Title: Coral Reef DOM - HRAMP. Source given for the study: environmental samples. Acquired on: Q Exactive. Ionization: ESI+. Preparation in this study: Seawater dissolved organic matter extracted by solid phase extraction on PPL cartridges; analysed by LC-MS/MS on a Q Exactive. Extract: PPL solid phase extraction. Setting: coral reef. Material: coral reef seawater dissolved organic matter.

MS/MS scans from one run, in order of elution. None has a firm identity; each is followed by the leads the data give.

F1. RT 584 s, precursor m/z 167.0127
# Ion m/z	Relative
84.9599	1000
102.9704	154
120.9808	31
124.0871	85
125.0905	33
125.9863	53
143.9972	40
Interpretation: Likely calcium adduct ion: CaC5H7N2O2+. Estimated probability 0.89.

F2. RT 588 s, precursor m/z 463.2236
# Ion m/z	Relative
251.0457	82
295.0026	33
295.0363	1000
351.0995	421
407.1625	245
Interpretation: No confident match or formula.

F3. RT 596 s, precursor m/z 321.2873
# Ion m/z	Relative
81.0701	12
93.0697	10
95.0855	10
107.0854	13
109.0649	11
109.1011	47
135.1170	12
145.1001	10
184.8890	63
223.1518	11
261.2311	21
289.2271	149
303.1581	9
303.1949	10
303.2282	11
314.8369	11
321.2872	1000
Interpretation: By mass alone: 109.1011 C8H13+, 107.0854 C8H11+, 95.0855 C7H11+, 93.0697 C7H9+, 81.0701 C6H9+.

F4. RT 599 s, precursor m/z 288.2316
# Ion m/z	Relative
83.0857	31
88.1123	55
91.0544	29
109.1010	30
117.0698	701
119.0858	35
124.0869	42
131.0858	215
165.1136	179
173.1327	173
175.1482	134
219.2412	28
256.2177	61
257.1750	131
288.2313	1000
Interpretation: By mass alone: 173.1327 C13H17+, 131.0858 C10H11+, 117.0698 C9H9+, 88.1123 C5H14N+.

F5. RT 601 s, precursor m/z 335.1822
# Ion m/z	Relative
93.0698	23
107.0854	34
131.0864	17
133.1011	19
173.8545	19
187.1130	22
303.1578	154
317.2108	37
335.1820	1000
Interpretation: By mass alone: 133.1011 C10H13+, 131.0864 C10H11+, 107.0854 C8H11+, 93.0698 C7H9+.

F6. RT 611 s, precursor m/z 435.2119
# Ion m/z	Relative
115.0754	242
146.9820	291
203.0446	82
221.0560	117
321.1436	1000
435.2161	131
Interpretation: No confident match or formula.

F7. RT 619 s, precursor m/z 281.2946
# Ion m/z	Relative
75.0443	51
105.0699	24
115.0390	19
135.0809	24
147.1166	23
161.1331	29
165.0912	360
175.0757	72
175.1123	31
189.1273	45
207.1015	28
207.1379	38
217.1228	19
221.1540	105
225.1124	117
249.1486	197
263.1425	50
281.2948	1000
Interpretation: By mass alone: 75.0443 C3H7O2+.

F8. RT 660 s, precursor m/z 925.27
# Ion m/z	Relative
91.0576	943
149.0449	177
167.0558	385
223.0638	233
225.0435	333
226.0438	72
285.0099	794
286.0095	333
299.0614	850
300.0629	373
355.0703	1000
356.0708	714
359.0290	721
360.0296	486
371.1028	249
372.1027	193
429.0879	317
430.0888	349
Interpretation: Reads as siloxane background ion. Estimated probability 0.95.

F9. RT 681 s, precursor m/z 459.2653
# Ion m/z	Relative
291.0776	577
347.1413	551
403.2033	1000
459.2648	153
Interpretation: Unknown.

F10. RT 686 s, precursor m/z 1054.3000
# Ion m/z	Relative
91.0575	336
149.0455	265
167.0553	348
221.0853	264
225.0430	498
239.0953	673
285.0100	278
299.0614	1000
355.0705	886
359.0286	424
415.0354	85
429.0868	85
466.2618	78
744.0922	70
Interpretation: Reads as siloxane background ion. Estimated probability 0.95.

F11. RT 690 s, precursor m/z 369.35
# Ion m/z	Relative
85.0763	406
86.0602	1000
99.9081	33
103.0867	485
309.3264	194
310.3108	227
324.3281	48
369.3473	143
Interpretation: By mass alone: 103.0867 C4H11N2O+, 86.0602 C4H8NO+, 85.0763 C4H9N2+.

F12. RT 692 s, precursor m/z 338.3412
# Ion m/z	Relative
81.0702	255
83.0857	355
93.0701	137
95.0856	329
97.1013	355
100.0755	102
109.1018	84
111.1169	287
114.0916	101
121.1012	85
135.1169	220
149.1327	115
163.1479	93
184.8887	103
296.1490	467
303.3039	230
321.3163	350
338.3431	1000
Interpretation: By mass alone: 135.1169 C10H15+, 121.1012 C9H13+, 114.0916 C6H12NO+, 111.1169 C8H15+, 109.1018 C8H13+, 97.1013 C7H13+, 95.0856 C7H11+, 93.0701 C7H9+, 83.0857 C6H11+, 81.0702 C6H9+.

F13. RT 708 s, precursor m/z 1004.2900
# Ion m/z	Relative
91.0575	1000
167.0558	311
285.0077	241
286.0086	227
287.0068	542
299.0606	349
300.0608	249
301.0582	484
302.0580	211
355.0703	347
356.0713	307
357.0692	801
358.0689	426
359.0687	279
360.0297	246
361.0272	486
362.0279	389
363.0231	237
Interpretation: Unassigned.

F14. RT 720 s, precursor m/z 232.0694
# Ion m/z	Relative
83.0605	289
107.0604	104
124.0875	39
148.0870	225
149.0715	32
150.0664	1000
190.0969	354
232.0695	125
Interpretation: By mass alone: 107.0604 C6H7N2+, 83.0605 C4H7N2+.

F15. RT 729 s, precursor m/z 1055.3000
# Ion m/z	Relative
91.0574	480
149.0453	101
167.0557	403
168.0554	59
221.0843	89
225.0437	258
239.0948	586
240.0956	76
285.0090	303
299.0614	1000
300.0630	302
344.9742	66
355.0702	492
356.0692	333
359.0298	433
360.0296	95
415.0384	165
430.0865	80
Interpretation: Reads as siloxane background ion. Estimated probability 0.95.

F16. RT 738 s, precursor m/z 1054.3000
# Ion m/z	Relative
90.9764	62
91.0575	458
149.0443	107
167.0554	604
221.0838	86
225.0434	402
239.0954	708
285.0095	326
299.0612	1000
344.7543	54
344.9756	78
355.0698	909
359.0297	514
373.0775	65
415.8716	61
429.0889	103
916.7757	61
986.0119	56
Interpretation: Reads as siloxane background ion. Estimated probability 0.95.

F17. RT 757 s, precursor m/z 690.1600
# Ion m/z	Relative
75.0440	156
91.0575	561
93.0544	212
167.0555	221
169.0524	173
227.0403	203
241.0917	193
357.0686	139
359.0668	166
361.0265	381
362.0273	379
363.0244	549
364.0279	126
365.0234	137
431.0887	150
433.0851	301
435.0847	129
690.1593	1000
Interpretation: By mass alone: 93.0544 C3H9O3+, 75.0440 C3H7O2+.

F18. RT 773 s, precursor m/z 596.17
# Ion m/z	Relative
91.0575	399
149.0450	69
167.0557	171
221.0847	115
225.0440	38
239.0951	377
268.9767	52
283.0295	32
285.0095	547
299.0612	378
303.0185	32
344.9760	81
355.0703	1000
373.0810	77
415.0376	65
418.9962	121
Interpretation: Reads as siloxane background ion. Estimated probability 0.95.
